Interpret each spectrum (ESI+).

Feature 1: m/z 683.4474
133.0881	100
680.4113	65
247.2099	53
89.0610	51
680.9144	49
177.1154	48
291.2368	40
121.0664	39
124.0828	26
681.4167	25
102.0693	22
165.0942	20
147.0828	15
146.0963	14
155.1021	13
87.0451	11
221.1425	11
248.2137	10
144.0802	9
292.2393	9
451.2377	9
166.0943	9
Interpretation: Low-mass fragments fit 89.0610 C4H9O2+, 87.0451 C4H7O2+. Observed at 418 s.

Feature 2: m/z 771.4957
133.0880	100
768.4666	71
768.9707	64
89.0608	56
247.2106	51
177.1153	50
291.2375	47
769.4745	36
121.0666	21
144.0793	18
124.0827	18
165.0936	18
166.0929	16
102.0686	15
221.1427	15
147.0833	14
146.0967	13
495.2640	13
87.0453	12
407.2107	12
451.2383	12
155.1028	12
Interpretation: Low-mass fragments fit 89.0608 C4H9O2+, 87.0453 C4H7O2+. Observed at 418 s.

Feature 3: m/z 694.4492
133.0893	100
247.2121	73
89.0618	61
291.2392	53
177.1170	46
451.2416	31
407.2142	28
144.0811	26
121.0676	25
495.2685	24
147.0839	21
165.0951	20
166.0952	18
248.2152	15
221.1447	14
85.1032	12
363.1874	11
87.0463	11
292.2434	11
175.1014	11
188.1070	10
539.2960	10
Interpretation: Low-mass fragments fit 89.0618 C4H9O2+, 85.1032 C6H13+. Observed at 419 s.

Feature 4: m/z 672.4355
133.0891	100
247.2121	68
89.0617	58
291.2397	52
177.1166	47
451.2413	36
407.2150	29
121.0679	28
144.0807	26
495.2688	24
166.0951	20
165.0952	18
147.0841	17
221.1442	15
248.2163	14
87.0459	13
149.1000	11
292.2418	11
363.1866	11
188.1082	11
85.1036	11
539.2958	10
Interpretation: Low-mass fragments fit 89.0617 C4H9O2+, 87.0459 C4H7O2+. Observed at 419 s.

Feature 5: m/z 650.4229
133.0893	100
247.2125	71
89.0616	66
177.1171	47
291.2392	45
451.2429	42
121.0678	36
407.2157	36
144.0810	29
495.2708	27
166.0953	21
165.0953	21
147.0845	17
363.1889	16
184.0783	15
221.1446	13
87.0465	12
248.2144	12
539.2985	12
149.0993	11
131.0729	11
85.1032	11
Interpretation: Low-mass fragments fit 89.0616 C4H9O2+, 85.1032 C6H13+. Observed at 421 s.

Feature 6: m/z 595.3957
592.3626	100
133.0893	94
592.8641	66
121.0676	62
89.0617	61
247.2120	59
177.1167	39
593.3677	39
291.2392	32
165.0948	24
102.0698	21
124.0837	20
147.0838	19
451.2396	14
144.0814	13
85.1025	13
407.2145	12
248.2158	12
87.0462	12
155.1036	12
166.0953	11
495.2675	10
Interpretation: Low-mass fragments fit 89.0617 C4H9O2+, 85.1025 C6H13+. Observed at 422 s.

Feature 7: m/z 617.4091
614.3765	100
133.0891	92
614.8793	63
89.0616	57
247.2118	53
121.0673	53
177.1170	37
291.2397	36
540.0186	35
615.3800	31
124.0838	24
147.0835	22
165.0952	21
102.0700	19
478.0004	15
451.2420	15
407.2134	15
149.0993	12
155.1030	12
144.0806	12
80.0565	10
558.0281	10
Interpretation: Low-mass fragments fit 89.0616 C4H9O2+. Observed at 422 s.

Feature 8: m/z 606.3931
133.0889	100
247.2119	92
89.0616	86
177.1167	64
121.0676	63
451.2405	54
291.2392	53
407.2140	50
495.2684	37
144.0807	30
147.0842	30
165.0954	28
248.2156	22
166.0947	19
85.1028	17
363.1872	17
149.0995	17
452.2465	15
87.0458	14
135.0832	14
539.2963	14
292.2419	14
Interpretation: Low-mass fragments fit 89.0616 C4H9O2+, 87.0458 C4H7O2+, 85.1028 C6H13+. Observed at 422 s.

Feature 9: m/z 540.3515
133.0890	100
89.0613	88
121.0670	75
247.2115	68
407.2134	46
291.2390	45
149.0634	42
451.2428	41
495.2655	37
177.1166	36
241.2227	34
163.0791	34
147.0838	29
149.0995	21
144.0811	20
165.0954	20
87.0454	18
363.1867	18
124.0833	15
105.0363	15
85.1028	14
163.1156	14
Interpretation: Low-mass fragments fit 89.0613 C4H9O2+, 87.0454 C4H7O2+, 85.1028 C6H13+. Observed at 424 s.

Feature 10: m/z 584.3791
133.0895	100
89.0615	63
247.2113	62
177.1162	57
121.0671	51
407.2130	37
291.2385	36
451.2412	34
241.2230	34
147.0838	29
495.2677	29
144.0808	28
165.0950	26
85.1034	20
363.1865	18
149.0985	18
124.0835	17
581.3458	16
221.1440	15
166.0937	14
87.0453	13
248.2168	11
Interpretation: Low-mass fragments fit 89.0615 C4H9O2+, 87.0453 C4H7O2+. Observed at 424 s.

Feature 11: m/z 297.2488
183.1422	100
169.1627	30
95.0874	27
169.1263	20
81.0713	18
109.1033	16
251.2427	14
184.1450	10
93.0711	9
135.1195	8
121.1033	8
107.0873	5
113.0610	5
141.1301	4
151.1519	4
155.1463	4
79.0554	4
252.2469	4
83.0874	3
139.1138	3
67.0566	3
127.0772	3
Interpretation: Precursor loses CH2O2 to 251.2427. Low-mass fragments fit 95.0874 C7H11+, 93.0711 C7H9+, 81.0713 C6H9+. Observed at 425 s.

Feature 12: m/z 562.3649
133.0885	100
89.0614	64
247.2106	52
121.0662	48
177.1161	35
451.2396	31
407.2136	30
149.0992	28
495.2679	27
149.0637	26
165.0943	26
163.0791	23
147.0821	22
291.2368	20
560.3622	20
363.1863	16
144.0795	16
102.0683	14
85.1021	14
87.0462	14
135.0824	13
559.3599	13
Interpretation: Low-mass fragments fit 89.0614 C4H9O2+, 85.1021 C6H13+. Observed at 426 s.

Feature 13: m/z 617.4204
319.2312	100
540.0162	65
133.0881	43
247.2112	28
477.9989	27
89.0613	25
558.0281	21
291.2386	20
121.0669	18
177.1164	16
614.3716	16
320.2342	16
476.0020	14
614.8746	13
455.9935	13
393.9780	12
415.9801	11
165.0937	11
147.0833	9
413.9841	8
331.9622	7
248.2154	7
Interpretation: Best ion formula, uncertain: C33H61O10+. Observed at 427 s.

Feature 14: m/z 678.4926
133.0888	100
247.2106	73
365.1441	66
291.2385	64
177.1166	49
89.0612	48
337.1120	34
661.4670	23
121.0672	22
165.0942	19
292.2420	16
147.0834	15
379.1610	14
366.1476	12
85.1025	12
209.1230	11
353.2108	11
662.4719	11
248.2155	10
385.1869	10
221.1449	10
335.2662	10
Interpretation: Precursor loses NH3 to 661.4670. Low-mass fragments fit 89.0612 C4H9O2+, 85.1025 C6H13+. Observed at 428 s.

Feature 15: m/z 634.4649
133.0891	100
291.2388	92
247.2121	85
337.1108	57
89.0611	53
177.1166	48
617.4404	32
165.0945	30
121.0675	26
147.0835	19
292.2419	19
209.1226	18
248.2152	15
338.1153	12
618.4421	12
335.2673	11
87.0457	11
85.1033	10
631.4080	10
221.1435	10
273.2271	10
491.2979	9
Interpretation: Precursor loses NH3 to 617.4404. Low-mass fragments fit 89.0611 C4H9O2+, 87.0457 C4H7O2+. Tentative formulas, best first: C34H68NO7S+ (94% of fragment height). Observed at 428 s.

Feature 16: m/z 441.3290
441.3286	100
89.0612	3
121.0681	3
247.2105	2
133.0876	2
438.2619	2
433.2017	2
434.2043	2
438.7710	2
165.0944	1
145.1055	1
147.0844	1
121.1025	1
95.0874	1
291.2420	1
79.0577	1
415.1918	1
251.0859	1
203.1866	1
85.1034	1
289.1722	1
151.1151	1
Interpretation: Best ion formula, uncertain: C24H45N2O5+. This scan alone may not settle the call. Observed at 429 s.

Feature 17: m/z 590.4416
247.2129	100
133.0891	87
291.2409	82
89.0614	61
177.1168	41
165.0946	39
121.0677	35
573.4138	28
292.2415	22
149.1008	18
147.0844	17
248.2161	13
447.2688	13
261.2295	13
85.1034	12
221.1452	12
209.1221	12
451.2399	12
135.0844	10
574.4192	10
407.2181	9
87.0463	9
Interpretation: Precursor loses NH3 to 573.4138. Low-mass fragments fit 89.0614 C4H9O2+. Observed at 430 s.

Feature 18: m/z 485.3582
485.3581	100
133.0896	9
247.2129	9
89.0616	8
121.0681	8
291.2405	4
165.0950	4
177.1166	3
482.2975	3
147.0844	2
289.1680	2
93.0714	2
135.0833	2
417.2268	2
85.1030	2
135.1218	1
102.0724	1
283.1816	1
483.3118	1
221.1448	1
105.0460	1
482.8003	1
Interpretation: Low-mass fragments fit 93.0714 C7H9+, 89.0616 C4H9O2+, 85.1030 C6H13+. Observed at 431 s.

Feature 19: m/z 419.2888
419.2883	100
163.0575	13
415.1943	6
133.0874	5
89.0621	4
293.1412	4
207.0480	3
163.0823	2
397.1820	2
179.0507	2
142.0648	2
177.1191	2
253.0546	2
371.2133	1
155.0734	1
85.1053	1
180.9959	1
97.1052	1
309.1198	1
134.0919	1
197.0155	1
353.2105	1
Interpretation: Unassigned. Observed at 432 s.

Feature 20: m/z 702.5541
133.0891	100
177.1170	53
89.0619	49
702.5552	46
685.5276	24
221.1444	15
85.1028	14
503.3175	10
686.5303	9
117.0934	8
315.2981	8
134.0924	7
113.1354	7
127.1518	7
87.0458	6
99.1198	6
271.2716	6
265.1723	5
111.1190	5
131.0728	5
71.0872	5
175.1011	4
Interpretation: Precursor loses NH3 to 685.5276. Low-mass fragments fit 87.0458 C4H7O2+, 85.1028 C6H13+. Observed at 435 s.

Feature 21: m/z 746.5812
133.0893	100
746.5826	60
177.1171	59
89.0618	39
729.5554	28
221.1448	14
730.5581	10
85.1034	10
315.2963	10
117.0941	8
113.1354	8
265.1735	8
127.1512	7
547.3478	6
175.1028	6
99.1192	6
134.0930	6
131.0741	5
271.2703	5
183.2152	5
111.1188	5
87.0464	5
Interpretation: Precursor loses NH3 to 729.5554. Low-mass fragments fit 89.0618 C4H9O2+. Observed at 435 s.

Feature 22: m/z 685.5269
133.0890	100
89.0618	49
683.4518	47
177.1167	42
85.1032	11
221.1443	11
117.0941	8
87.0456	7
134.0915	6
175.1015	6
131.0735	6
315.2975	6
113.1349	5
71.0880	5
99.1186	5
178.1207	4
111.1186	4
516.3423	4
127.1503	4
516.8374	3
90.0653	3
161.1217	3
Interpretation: Low-mass fragments fit 87.0456 C4H7O2+, 85.1032 C6H13+. Observed at 435 s.

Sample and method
Sample origin: Homo sapiens
Acquired on: maXis
Preparation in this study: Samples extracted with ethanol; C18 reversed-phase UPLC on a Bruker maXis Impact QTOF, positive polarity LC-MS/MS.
Material: oral cavity swab
Method: C18 RP-UPLC maXis Impact positive mode
Clinical group: healthy late preterm infant
Keywords: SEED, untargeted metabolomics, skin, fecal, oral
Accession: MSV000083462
